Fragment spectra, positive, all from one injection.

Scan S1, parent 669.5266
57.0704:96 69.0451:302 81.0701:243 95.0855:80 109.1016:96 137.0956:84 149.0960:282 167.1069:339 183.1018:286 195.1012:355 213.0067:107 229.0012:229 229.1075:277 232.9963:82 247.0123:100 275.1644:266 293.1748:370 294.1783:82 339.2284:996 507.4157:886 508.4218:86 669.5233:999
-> By mass alone: 109.1016 C8H13+, 95.0855 C7H11+, 81.0701 C6H9+, 69.0451 C3H5N2+, 57.0704 C4H9+. Eluted at 7.5 min.

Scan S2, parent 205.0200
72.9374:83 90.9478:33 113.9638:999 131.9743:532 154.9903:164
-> Reads as inorganic or metal-containing ion. Eluted at 7.7 min.

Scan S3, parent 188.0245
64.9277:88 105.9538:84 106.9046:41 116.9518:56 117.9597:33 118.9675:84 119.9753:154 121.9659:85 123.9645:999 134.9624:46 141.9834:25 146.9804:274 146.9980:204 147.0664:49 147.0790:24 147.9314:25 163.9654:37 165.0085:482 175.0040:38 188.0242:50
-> Probably not a sample metabolite as such: iron adduct ion, FeC5H12N2O2+. Eluted at 7.6 min.

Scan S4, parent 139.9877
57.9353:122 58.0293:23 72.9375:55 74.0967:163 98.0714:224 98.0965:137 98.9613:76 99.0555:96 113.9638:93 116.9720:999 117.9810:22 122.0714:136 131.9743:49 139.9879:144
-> Probably not a sample metabolite as such: nickel adduct ion, NiC4H6N2+. Eluted at 7.7 min.

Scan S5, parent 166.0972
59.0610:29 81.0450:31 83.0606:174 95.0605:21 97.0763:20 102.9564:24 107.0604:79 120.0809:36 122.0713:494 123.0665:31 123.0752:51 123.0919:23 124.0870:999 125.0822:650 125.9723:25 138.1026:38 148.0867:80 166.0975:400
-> C8H12N3O+; most likely C8H11N3O as [M+H]+. No structure assigned. Eluted at 7.5 min.
Possible structures for C8H11N3O [M+H]+ (probability): N-[(2-methylpyrimidin-4-yl)methyl]acetamide, CC(=O)NCc1ccnc(C)n1 0.05; CC(=O)Cc1cnc(C)nc1N (in silico) 0.05; Cc1ncc(CCC=O)c(N)n1 (in silico) 0.03; not listed 0.87
Annotated peaks: 83.0606: C4H7N2+ (loss of C4H5NO); 107.0604: C6H7N2+ (loss of C2H5NO); 122.0713: C6H8N3+ (loss of C2H4O); 124.0870: C6H10N3+ (loss of C2H2O); 148.0867: C8H10N3+ (loss of H2O); 166.0975: precursor

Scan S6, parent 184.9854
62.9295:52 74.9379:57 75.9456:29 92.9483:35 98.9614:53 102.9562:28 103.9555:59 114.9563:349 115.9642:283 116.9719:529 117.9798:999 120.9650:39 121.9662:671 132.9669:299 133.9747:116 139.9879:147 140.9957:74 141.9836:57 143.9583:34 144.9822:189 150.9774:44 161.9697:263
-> Reads as inorganic or metal-containing ion. Eluted at 7.5 min.

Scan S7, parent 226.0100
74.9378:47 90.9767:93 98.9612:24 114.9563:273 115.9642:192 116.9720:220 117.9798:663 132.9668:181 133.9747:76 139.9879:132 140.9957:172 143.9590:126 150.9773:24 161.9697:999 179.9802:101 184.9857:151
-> Reads as inorganic or metal-containing ion. Eluted at 7.6 min.

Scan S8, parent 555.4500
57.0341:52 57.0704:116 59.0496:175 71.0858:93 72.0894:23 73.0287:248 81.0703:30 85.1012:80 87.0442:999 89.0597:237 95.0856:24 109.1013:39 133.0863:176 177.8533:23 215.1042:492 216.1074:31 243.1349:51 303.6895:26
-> By mass alone: 89.0597 C4H9O2+, 87.0442 C4H7O2+, 85.1012 C6H13+, 73.0287 C3H5O2+, 71.0858 C5H11+, 59.0496 C3H7O+, 57.0704 C4H9+, 57.0341 C3H5O+. Commonly read as 89.0597 (polyethylene glycol unit), though other structures fit. Eluted at 7.6 min.

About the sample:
Species: Homo sapiens
Mass spectrometer: Q Exactive
Preparation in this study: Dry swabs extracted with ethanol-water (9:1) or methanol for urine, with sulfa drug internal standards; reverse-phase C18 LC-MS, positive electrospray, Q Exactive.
Extract: ethanol-water (9:1)
Material: vagina
Clinical group: healthy
Method: C18 positive ESI, Q Exactive
Title: Amerindians UrbanizationGradient
Keywords: feces, urine, skin, urban
MassIVE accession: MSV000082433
